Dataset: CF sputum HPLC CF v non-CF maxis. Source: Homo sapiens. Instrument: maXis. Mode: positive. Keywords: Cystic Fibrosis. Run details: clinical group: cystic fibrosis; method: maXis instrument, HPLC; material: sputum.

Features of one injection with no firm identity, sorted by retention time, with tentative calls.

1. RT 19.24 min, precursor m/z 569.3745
129.1033(115) = C6H13N2O+
201.1235(108) = C9H17N2O3+
227.1773(111)
229.1187(217)
229.1547(999) = C11H21N2O3+
230.1581(191)
242.1483(193) = C11H20N3O3+
342.2050(169) = C16H28N3O5+
440.3204(109) = C22H42N5O4+
470.2596(129) = C21H36N5O7+ (loss of C6H13N)
What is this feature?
Ion formula probably C27H49N6O7+.

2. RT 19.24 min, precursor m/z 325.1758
109.0442(999) = C7H6F+ fluorobenzyl
110.0491(169)
166.0674(185) = C9H9FNO+
221.0660(165)
234.0708(436)
242.0994(140) = C15H13FNO+ (loss of C5H9N)
247.0793(334)
262.1031(519) = C18H13FN+ (loss of C2H9NO)
263.1036(137)
325.1768(124)
Which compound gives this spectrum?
Likely Citalopram, CN(C)CCCC1(c2ccc(F)cc2)OCc2cc(C#N)ccc21 (C20H21FN2O, [M+H]+). Likely class: Benzene and substituted derivatives.
Ranked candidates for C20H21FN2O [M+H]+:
- 0.84 Citalopram, CN(C)CCCC1(c2ccc(F)cc2)OCc2cc(C#N)ccc21
- 0.16 none of these

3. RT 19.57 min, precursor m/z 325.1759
109.0444(999) = C7H6F+ fluorobenzyl
116.0491(228)
166.0644(257)
215.0860(170)
222.0697(151) = C15H9FN+
234.0709(233)
235.0737(117)
247.0787(347)
262.1019(514) = C18H13FN+ (loss of C2H9NO)
307.1618(117) = C20H20FN2+ (loss of H2O)
Annotation?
Likely Citalopram, CN(C)CCCC1(c2ccc(F)cc2)OCc2cc(C#N)ccc21 (C20H21FN2O, [M+H]+). Likely class: Benzene and substituted derivatives.
Ranked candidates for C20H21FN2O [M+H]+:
- 0.84 Citalopram, CN(C)CCCC1(c2ccc(F)cc2)OCc2cc(C#N)ccc21
- 0.16 none of these

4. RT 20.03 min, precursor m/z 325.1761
109.0451(999) = C7H6F+ fluorobenzyl
116.0496(205)
166.0641(191)
167.0674(158)
221.0633(265)
234.0694(440)
236.0889(115) = C16H11FN+ (loss of C4H11NO)
247.0791(328)
262.1026(371) = C18H13FN+ (loss of C2H9NO)
325.1733(142) = C20H22FN2O+ (precursor)
Which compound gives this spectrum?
Likely Citalopram, CN(C)CCCC1(c2ccc(F)cc2)OCc2cc(C#N)ccc21 (C20H21FN2O, [M+H]+). Likely class: Benzene and substituted derivatives.
Ranked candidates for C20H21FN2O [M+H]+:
- 0.83 Citalopram, CN(C)CCCC1(c2ccc(F)cc2)OCc2cc(C#N)ccc21
- 0.17 none of these

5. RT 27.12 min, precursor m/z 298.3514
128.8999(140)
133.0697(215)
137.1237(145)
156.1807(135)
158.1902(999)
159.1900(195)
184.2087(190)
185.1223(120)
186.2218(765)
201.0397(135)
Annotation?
The ion is C20H44N+.

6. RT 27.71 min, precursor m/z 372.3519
109.1006(43) = C8H13+
119.0574(49)
123.1165(34)
130.0853(36)
211.1989(52)
268.2630(418) = C17H34NO+
269.2666(103)
283.1459(44)
283.2627(999) = C18H35O2+ (loss of C4H11NO)
284.2642(130)
What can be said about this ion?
[M]+ of C22H46NO3; a weak lead is 2-hexadecanoyloxyethyl-(2-hydroxyethyl)-dimethylazanium, CCCCCCCCCCCCCCCC(=O)OCC[N+](C)(C)CCO or something close to it.
Ranked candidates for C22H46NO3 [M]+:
- 0.54 2-hexadecanoyloxyethyl-(2-hydroxyethyl)-dimethylazanium, CCCCCCCCCCCCCCCC(=O)OCC[N+](C)(C)CCO
- 0.46 none of these

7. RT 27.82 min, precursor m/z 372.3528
95.0881(37)
124.1191(41)
180.9612(34)
211.2046(38)
241.2700(36)
264.2657(44)
268.2643(315) = C17H34NO+
269.2656(61)
283.2635(999) = C18H35O2+ (loss of C4H11NO)
284.2652(179)
Best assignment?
[M]+ of C22H46NO3; a weak lead is 2-hexadecanoyloxyethyl-(2-hydroxyethyl)-dimethylazanium, CCCCCCCCCCCCCCCC(=O)OCC[N+](C)(C)CCO or something close to it.
Ranked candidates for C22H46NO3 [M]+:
- 0.55 2-hexadecanoyloxyethyl-(2-hydroxyethyl)-dimethylazanium, CCCCCCCCCCCCCCCC(=O)OCC[N+](C)(C)CCO
- 0.45 none of these

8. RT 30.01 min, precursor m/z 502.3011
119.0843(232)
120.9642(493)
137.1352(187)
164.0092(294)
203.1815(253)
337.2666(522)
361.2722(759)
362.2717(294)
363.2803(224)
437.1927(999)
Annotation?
Ion formula probably C25H44NO9+. The call may need more than this one scan.

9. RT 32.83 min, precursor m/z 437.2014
98.9853(187)
146.9806(137)
155.0101(196)
266.2835(691)
267.2939(233)
303.1194(999)
304.1179(162) = C16H18NO5+
315.1555(117)
321.1389(146) = C11H21N4O7+
435.1719(142)
What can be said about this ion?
Ion formula probably C20H29N4O7+. The call may need more than this one scan.

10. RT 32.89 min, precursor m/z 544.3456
104.1069(431) = C5H14NO+
146.9814(999) = C2H5NaO4P+
147.9823(106)
339.2918(491)
340.2916(89)
441.2389(83)
485.2657(781) = C23H43NaO7P+ (loss of C3H9N)
486.2647(379)
487.2564(121)
544.3380(166) = C26H52NNaO7P+ (precursor)
What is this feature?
A weak lead: LPC 18:1, C26H52NO7P, [M+Na]+.

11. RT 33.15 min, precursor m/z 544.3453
104.1064(886) = C5H14NO+
105.1092(67)
146.9823(397)
226.9538(56)
339.2884(188)
340.2905(136)
441.2345(69) = C21H39NaO6P+
485.2630(999) = C23H43NaO7P+ (loss of C3H9N)
486.2704(254)
487.2724(104)
Identity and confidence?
A weak lead: LPC 18:1, C26H52NO7P, [M+Na]+.

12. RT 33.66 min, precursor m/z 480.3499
104.1069(830) = C5H14NO+
124.9991(169) = C2H6O4P+
166.0628(106)
167.9785(229)
181.0271(352)
184.0734(999)
185.0828(117)
240.1004(631)
339.2868(500) = C21H39O3+
421.2065(281)
Which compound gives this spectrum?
Likely formula C24H50NO6P ([M+H]+, ion C24H51NO6P+). Likely class: Glycerophospholipids.

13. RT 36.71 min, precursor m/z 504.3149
120.9657(185)
164.0067(58)
176.9923(61)
195.0022(140)
341.3049(390) = C21H41O3+
342.3079(142)
381.2965(48) = C23H41O4+
443.2538(166)
461.2624(999)
462.2665(213)
Which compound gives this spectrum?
Ion formula probably C25H46NO9+. The call may need more than this one scan.

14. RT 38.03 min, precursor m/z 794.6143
146.9820(131) = C4H4O4P+
164.0076(68)
184.0739(999)
725.5549(139)
726.5629(68)
731.5050(72)
735.5231(75) = C43H76O7P+ (loss of C3H9N)
736.5359(80)
737.5364(71)
792.5778(67)
What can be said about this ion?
Ion formula probably C46H85NO7P+. This scan alone may not settle the call.

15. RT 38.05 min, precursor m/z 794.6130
146.9803(194)
184.0732(999)
608.5052(66) = C33H71NO6P+
651.5286(61)
667.4882(73)
725.5544(154)
732.4952(90)
735.5247(144) = C43H76O7P+ (loss of C3H9N)
736.5413(100)
737.5352(80)
What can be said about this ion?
Ion formula probably C46H85NO7P+. This scan alone may not settle the call.
